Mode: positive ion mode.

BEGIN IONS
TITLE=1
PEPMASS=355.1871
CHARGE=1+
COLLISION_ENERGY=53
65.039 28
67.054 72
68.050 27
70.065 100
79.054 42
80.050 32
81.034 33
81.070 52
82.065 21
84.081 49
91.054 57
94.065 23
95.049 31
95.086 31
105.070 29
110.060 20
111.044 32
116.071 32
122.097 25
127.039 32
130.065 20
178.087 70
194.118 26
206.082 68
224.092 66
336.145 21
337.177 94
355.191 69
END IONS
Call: Mass differences fit H2O to 337.177. Ranked ion formulas (unconfirmed): C17H27N2O6+ (score 0.97, explains 100%). If right, neutral C17H26N2O6, [M+H]+. Under C17H27N2O6+: main product ions: 337.177 C17H25N2O5+, 224.092 C11H14NO4+, 206.082 C11H12NO3+, 194.118 C11H16NO2+, 178.087 C10H12NO2+, 130.065 C9H8N+, 127.039 C6H7O3+, 122.097 C8H12N+, 116.071 C5H10NO2+, 111.044 C6H7O2+, 110.060 C6H8NO+, 105.070 C8H9+, 95.086 C7H11+, 95.049 C6H7O+, 94.065 C6H8N+, 91.054 C7H7+, 84.081 C5H10N+, 82.065 C5H8N+, 81.070 C6H9+, 81.034 C5H5O+, 80.050 C5H6N+, 79.054 C6H7+, 70.065 C4H8N+, 68.050 C4H6N+, 67.054 C5H7+, 65.039 C5H5+. The spectrum may be mixed. RT 5.6 min.

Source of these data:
Species named by the depositors: Mus musculus
Instrument: Thermo Q Exactive Orbitrap
Preparation in this study: Stool homogenized in 50% acetonitrile, extracted with cold methanol containing labelled internal standards; 10 uL injected on HILIC (ZIC-pHILIC) LC-MS, Q Exactive Orbitrap, full scan with polarity switching, 85-1275 m/z; IDEOM processing.
This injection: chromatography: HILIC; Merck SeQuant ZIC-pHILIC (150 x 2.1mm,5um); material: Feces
Project: Human to mouse microbiota transfer model demonstrates disease-modifying effects of the short-chain fatty acid biotherapy modified microbiota
Accession: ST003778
